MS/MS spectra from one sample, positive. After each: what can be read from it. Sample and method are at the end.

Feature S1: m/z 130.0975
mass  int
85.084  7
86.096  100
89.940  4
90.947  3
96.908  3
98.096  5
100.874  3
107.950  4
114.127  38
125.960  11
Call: Ion formula probably C5H12N3O+. Possibly formed in the source. Elutes at 93 s.

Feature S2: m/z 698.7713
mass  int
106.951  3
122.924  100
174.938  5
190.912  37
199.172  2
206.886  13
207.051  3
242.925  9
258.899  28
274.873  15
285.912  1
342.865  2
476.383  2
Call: Reads as inorganic or metal-containing ion. Estimated probability 0.80. Elutes at 94 s.

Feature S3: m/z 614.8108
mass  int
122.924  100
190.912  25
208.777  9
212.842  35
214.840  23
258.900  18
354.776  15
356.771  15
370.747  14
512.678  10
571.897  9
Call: Reads as inorganic or metal-containing ion. Estimated probability 0.65. Elutes at 95 s.

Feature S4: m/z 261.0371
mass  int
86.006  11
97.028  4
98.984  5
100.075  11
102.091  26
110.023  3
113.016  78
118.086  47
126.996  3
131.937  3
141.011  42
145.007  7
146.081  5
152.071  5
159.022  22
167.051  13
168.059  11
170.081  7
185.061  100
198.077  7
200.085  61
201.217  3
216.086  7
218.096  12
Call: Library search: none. Formula: undetermined. By mass alone: 100.075 C5H10NO+. Elutes at 105 s.

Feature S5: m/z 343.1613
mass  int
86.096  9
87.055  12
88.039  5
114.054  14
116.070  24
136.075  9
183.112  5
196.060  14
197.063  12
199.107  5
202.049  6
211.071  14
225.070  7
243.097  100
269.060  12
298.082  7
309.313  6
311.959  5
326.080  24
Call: Likely formula C14H22N4O6 ([M+H]+, ion C14H23N4O6+). A better scan would help confirm this. Estimated probability 0.92. Elutes at 114 s.
Structure candidates for C14H22N4O6 [M+H]+, most likely first: CC(=O)NC(C)C(=O)NC(CC(N)=O)C(=O)N1CCCC1C(=O)O (in silico) 18% | other 82%
Fragment ions: 243.097 = C10H15N2O5+ (C4H8N2O lost) | 211.071 = C9H11N2O4+ (C5H12N2O2 lost) | 202.049 = C11H8NO3+ (C3H15N3O3 lost) | 199.107 = C9H15N2O3+ (C5H8N2O3 lost) | 196.060 = C9H10NO4+ (C5H13N3O2 lost) | 183.112 = C9H15N2O2+ (C5H8N2O4 lost) | 136.075 = C8H10NO+ | 116.070 = C5H10NO2+ | 114.054 = C5H8NO2+ | 88.039 = C3H6NO2+ | 87.055 = C3H7N2O+ | 86.096 = C5H12N+

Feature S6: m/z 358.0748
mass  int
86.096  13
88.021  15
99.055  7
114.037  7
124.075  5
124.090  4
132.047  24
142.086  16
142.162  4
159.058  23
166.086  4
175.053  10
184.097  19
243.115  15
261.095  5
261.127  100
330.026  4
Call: The ion is C12H17NNaO10+. A better scan would help confirm this. Some main peaks are unassigned, so the spectrum may be mixed. Elutes at 118 s.

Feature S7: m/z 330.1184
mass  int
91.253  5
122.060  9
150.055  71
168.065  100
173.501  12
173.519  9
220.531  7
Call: [M+H]+ of C14H19NO8; a weak lead is Lithospermoside, N#CC=C1C=CC(O)C(O)C1OC1OC(CO)C(O)C(O)C1O or something close to it. Estimated probability 0.55. Elutes at 180 s.
Structure candidates for C14H19NO8 [M+H]+, most likely first: Lithospermoside, N#CC=C1C=CC(O)C(O)C1OC1OC(CO)C(O)C(O)C1O 55% | other 45%
Fragment ions: 168.065 = C8H10NO3+ (C6H10O5 lost) | 150.055 = C8H8NO2+ (C6H12O6 lost) | 122.060 = C7H8NO+

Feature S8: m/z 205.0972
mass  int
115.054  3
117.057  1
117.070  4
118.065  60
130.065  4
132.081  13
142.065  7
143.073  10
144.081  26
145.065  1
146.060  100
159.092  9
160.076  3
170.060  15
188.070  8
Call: Likely formula C11H12N2O2 ([M+H]+, ion C11H13N2O2+). Class: Indoles and derivatives. Estimated probability 0.96. Elutes at 344 s.
Structure candidates for C11H12N2O2 [M+H]+, most likely first: Tryptophan, NC(Cc1c[nH]c2ccccc12)C(=O)O 30% | other 70%
Fragment ions: 188.070 = C11H10NO2+ (NH3 lost) | 170.060 = C11H8NO+ (H2O + NH3 lost) | 159.092 = C10H11N2+ (CH2O2 lost) | 146.060 = C9H8NO+ (C2H5NO lost) | 144.081 = C10H10N+ (CH3NO2 lost) | 143.073 = C10H9N+• | 142.065 = C10H8N+ (CH5NO2 lost) | 132.081 = C9H10N+ (C2H3NO2 lost) | 118.065 = C8H8N+ (C3H5NO2 lost)

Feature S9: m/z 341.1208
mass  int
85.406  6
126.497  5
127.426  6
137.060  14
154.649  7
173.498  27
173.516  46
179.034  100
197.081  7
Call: [M+Na]+ of C14H22O8, probably Acetyltriethyl citrate, CCOC(=O)CC(CC(=O)OCC)(OC(C)=O)C(=O)OCC. Estimated probability 0.80. Elutes at 419 s.
Structure candidates for C14H22O8 [M+Na]+, most likely first: Acetyltriethyl citrate, CCOC(=O)CC(CC(=O)OCC)(OC(C)=O)C(=O)OCC 80% | other 20%
Fragment ions: 197.081 = C10H13O4+ (C4H9NaO4 lost) | 179.034 = C9H7O4+ (C5H15NaO4 lost) | 137.060 = C8H9O2+

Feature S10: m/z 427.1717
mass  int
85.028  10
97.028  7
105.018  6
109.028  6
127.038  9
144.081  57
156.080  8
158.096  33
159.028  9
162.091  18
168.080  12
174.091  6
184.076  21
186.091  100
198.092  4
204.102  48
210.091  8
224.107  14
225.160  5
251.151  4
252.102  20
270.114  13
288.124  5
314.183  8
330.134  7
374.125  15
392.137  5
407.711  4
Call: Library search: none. Formula: undetermined. By mass alone: 168.080 C12H10N+, 159.028 C6H7O5+, 158.096 C11H12N+, 156.080 C11H10N+, 144.081 C10H10N+, 127.038 C6H7O3+, 109.028 C6H5O2+, 105.018 C3H5O4+, 97.028 C5H5O2+, 85.028 C4H5O2+. Elutes at 596 s.

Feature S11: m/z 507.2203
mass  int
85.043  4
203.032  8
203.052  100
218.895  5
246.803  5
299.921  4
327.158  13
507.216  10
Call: Ion formula probably C24H36NaO10+. Estimated probability 0.74. Elutes at 598 s.
Fragment ions: 507.216 = precursor | 203.052 = C6H12NaO6+ | 203.032 = C9H8NaO4+

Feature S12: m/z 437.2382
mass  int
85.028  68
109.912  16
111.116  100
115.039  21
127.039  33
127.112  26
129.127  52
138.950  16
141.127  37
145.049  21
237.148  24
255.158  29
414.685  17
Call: Ion formula probably C20H37O10+. Estimated probability 0.77. Elutes at 599 s.
Fragment ions: 255.158 = C14H23O4+ (C6H14O6 lost) | 237.148 = C14H21O3+ | 145.049 = C6H9O4+ | 141.127 = C9H17O+ | 129.127 = C8H17O+ | 127.112 = C8H15O+ | 127.039 = C6H7O3+ | 115.039 = C5H7O3+ | 111.116 = C8H15+ | 85.028 = C4H5O2+

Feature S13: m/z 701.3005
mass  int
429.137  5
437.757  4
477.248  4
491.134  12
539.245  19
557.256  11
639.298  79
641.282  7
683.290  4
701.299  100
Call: Likely formula C31H50O16 ([M+Na]+, ion C31H50NaO16+). Another ion of the same compound would help confirm this. Estimated probability 0.83. Elutes at 599 s.
Fragment ions: 701.299 = precursor | 639.298 = C30H48NaO13+ (CH2O3 lost) | 539.245 = C25H40NaO11+ (C6H10O5 lost) | 491.134 = C18H28NaO14+ | 477.248 = C26H37O8+

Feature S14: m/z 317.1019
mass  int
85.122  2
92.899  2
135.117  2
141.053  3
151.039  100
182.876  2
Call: Ion formula probably C17H17O6+. Estimated probability 0.88. Elutes at 663 s.
Fragment ions: 151.039 = C8H7O3+ (C9H10O3 lost)

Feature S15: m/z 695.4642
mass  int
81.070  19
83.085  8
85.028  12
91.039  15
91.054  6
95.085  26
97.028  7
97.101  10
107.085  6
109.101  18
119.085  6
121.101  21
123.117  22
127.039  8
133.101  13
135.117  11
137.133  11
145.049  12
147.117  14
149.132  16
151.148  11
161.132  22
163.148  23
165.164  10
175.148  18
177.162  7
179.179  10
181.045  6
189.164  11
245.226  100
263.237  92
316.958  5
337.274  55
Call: Likely the lipid PA 36:5 (C39H67O8P, [M+H]+). Estimated probability 0.74. Elutes at 886 s.
Fragment ions: 263.237 = C18H31O+ | 245.226 = C18H29+ | 189.164 = C14H21+ | 179.179 = C13H23+ | 177.162 = C13H21+ | 175.148 = C13H19+ | 165.164 = C12H21+ | 163.148 = C12H19+ | 161.132 = C12H17+ | 151.148 = C11H19+ | 149.132 = C11H17+ | 147.117 = C11H15+ | 145.049 = C6H9O4+ | 137.133 = C10H17+ | 135.117 = C10H15+ | 133.101 = C10H13+ | 127.039 = C6H7O3+ | 123.117 = C9H15+ | 121.101 = C9H13+ | 119.085 = C9H11+ | 109.101 = C8H13+ | 107.085 = C8H11+ | 97.101 = C7H13+ | 97.028 = C5H5O2+ | 95.085 = C7H11+ | 91.054 = C7H7+ | 91.039 = C3H7O3+ | 85.028 = C4H5O2+ | 83.085 = C6H11+ | 81.070 = C6H9+

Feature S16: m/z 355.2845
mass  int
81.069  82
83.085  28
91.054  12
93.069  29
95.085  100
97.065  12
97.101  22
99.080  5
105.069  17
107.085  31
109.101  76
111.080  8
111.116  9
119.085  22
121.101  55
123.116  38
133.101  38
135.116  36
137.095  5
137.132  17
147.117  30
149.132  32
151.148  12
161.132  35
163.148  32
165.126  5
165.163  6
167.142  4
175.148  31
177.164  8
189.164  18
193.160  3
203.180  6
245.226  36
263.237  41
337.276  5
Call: Likely formula C21H38O4 ([M+H]+, ion C21H39O4+). Estimated probability 0.94. Elutes at 888 s.
Fragment ions: 263.237 = C18H31O+ (C3H8O3 lost) | 245.226 = C18H29+ (C3H10O4 lost) | 189.164 = C14H21+ (C7H18O4 lost) | 177.164 = C13H21+ (C8H18O4 lost) | 175.148 = C13H19+ (C8H20O4 lost) | 165.163 = C12H21+ (C9H18O4 lost) | 165.126 = C11H17O+ (C10H22O3 lost) | 163.148 = C12H19+ (C9H20O4 lost) | 161.132 = C12H17+ (C9H22O4 lost) | 151.148 = C11H19+ | 149.132 = C11H17+ | 147.117 = C11H15+ | 137.132 = C10H17+ | 137.095 = C9H13O+ | 135.116 = C10H15+ | 133.101 = C10H13+ | 123.116 = C9H15+ | 121.101 = C9H13+ | 119.085 = C9H11+ | 111.116 = C8H15+ | 111.080 = C7H11O+ | 109.101 = C8H13+ | 107.085 = C8H11+ | 105.069 = C8H9+ | 99.080 = C6H11O+ | 97.101 = C7H13+ | 97.065 = C6H9O+ | 95.085 = C7H11+ | 93.069 = C7H9+ | 91.054 = C7H7+ | 83.085 = C6H11+ | 81.069 = C6H9+

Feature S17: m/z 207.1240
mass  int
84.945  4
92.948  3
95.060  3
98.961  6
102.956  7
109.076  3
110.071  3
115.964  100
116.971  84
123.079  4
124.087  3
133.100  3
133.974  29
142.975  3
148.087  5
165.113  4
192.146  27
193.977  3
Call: Ion formula probably C10H15N4O+. The call may need more than this one scan. Some main peaks are unassigned, so the spectrum may be mixed. Elutes at 985 s.

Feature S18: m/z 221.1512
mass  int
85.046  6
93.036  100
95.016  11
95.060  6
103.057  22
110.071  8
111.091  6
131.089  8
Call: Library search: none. Formula: undetermined. By mass alone: 110.071 C5H8N3+. Elutes at 1004 s.

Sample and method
Source: Sorghum bicolor
MS platform: Orbitrap Fusion
Run details: material: root; method: HSS T3 reversed-phase LC, positive ESI, Orbitrap Fusion; strain: accession PI56
Study: Sorghum Root Metabolomics
Repository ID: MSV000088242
